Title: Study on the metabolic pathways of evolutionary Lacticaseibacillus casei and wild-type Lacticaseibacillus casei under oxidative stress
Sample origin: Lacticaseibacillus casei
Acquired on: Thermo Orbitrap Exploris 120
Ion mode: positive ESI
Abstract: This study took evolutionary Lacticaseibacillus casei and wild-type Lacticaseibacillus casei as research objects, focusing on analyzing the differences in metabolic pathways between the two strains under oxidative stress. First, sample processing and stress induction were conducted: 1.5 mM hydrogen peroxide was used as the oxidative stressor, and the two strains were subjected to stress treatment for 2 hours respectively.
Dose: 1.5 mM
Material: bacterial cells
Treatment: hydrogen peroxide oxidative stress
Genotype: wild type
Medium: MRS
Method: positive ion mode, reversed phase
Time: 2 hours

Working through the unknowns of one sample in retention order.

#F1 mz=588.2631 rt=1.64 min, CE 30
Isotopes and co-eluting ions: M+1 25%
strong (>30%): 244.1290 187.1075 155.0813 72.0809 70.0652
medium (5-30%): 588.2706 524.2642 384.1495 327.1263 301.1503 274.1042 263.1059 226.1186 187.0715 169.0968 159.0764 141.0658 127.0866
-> Ion formula probably C23H38N7O11+. (p = 0.52).
Fragment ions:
  70.0652: C4H8N+
  72.0809: C4H10N+
  127.0866: C6H11N2O+
  141.0658: C6H9N2O2+
  155.0813: C7H11N2O2+
  159.0764: C6H11N2O3+
  169.0968: C8H13N2O2+
  187.0715: C7H11N2O4+
  187.1075: C8H15N2O3+
  226.1186: C10H16N3O3+
  244.1290: C10H18N3O4+
  263.1059: C18H15O2+
  301.1503: C12H21N4O5+
  327.1263: C8H19N6O8+
  384.1495: C14H26NO11+

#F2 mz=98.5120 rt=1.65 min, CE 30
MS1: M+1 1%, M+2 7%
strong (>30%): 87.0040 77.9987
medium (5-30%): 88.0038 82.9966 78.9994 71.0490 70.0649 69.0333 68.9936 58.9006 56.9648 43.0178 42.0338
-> Formula: undetermined. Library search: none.

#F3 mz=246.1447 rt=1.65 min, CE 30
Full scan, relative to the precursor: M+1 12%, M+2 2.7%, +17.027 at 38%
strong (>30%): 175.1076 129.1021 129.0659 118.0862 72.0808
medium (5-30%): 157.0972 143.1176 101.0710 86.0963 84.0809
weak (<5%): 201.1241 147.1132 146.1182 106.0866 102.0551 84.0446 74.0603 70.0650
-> Tentatively Ala-Gly-Val, CC(N)C(=O)NCC(=O)NC(C(=O)O)C(C)C or a related isomer (C10H19N3O4, [M+H]+). (p = 0.54).
Fragment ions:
  72.0808: C4H10N+ loss of C6H10N2O4
  84.0809: C5H10N+ loss of C5H10N2O4
  86.0963: C5H12N+ loss of C5H8N2O4
  101.0710: C4H9N2O+ loss of C6H11NO3
  118.0862: C5H12NO2+ loss of C5H8N2O2
  129.0659: C5H9N2O2+ loss of C5H11NO2
  129.1021: C6H13N2O+ loss of C4H7NO3
  143.1176: C7H15N2O+ loss of C3H5NO3
  146.1182: C7H16NO2+ loss of C3H4N2O2
  157.0972: C7H13N2O2+ loss of C3H7NO2
  175.1076: C7H15N2O3+ loss of C3H5NO
  201.1241: C9H17N2O3+ loss of CH3NO
Structure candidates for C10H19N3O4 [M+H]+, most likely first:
  Ala-Gly-Val, CC(N)C(=O)NCC(=O)NC(C(=O)O)C(C)C: 0.54
  something else: 0.46

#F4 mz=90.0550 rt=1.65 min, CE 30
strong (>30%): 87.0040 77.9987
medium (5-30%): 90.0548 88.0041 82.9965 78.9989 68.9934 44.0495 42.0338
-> Composition C3H8NO2+; not identified further. May be an in-source fragment. Much of the strong signal is not assigned to this ion. The spectrum may be mixed.

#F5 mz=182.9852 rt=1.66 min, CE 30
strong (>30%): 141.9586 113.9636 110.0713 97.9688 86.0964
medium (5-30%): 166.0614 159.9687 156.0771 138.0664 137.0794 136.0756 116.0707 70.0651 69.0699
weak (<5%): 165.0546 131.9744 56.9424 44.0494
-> Likely inorganic or metal-containing ion. A better scan would help confirm this. (p = 0.78) The spectrum may be mixed.

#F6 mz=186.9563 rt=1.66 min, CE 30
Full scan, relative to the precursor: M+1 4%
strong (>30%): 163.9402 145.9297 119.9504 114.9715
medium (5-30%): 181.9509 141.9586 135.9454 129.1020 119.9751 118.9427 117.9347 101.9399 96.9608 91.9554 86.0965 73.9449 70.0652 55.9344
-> Likely inorganic or metal-containing ion. (p = 0.80)

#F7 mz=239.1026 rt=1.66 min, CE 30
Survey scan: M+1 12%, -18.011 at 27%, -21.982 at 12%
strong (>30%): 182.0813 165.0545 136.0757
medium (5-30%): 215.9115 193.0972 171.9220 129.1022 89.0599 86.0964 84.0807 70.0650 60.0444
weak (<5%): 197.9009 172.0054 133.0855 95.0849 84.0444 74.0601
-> Likely Gly-Tyr, NCC(=O)NC(Cc1ccc(O)cc1)C(=O)O or a close isomer (C11H14N2O4, [M+H]+). (p = 0.90).
Fragment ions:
  60.0444: C2H6NO+ loss of C9H9NO3
  70.0650: C4H8N+ loss of C7H7NO4
  74.0601: C3H8NO+ loss of C8H7NO3
  84.0444: C4H6NO+ loss of C7H9NO3
  84.0807: C5H10N+ loss of C6H5NO4
  86.0964: C5H12N+ loss of C6H3NO4
  89.0599: C4H9O2+ loss of C7H6N2O2
  136.0757: C8H10NO+ loss of C3H5NO3
  165.0545: C9H9O3+ loss of C2H6N2O
  182.0813: C9H12NO3+ loss of C2H3NO
  193.0972: C10H13N2O2+ loss of CH2O2
Structure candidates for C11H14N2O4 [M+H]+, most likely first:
  Gly-Tyr, NCC(=O)NC(Cc1ccc(O)cc1)C(=O)O: 0.90
  something else: 0.10

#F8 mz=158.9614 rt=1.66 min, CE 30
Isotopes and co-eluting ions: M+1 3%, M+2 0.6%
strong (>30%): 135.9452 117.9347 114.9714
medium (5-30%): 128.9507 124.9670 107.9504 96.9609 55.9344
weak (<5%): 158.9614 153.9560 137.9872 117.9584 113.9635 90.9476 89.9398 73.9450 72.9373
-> Likely inorganic or metal-containing ion. (p = 0.80)

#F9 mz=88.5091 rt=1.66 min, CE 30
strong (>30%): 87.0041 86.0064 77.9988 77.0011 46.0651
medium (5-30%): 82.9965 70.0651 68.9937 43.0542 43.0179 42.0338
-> Formula: undetermined. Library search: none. The spectrum may be mixed.

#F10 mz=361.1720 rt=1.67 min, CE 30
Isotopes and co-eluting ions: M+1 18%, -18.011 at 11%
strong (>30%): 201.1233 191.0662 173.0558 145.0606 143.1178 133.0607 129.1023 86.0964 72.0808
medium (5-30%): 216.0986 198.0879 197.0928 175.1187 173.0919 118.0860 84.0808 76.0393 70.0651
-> Likely formula C14H24N4O7 ([M+H]+, ion C14H25N4O7+). (p = 0.82).
Fragment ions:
  70.0651: C4H8N+
  72.0808: C4H10N+
  76.0393: C2H6NO2+
  84.0808: C5H10N+
  86.0964: C5H12N+
  118.0860: C5H12NO2+
  129.1023: C6H13N2O+
  133.0607: C4H9N2O3+
  143.1178: C7H15N2O+
  145.0606: C5H9N2O3+
  173.0558: C6H9N2O4+ loss of C8H16N2O3
  173.0919: C7H13N2O3+ loss of C7H12N2O4
  175.1187: C6H15N4O2+ loss of C8H10O5
  191.0662: C6H11N2O5+ loss of C8H14N2O2
  197.0928: C9H13N2O3+ loss of C5H12N2O4
  198.0879: C8H12N3O3+ loss of C6H13NO4
  201.1233: C9H17N2O3+ loss of C5H8N2O4
  216.0986: C8H14N3O4+ loss of C6H11NO3

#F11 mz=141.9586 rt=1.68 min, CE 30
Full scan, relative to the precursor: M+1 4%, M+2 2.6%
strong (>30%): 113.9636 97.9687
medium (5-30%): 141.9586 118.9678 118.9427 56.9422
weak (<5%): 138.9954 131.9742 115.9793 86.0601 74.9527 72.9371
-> Likely inorganic or metal-containing ion. (p = 0.80)

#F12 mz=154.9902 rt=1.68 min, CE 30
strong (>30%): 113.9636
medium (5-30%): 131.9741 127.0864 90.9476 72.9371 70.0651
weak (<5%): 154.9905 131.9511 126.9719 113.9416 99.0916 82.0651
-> Likely inorganic or metal-containing ion. (p = 0.80) The spectrum may be mixed.

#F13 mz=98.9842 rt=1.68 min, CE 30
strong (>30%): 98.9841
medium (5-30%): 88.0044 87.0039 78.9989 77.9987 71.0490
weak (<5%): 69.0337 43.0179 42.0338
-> Formula: undetermined. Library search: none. The spectrum may be mixed.

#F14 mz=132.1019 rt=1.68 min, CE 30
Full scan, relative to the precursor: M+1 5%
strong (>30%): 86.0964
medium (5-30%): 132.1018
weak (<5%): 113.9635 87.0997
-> Likely formula C6H13NO2 ([M+H]+, ion C6H14NO2+). (p = 0.78).
Fragment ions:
  86.0964: C5H12N+ loss of CH2O2
  132.1018: C6H14NO2+ precursor
Structure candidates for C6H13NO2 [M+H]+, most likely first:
  Leucine, CC(C)CC(N)C(=O)O: 0.26
  Isoleucine, CCC(C)C(N)C(=O)O: 0.04
  something else: 0.70

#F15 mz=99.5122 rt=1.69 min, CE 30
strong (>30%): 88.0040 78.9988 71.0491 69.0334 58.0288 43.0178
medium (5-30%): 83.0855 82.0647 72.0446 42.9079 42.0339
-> Formula: undetermined. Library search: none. The spectrum may be mixed.
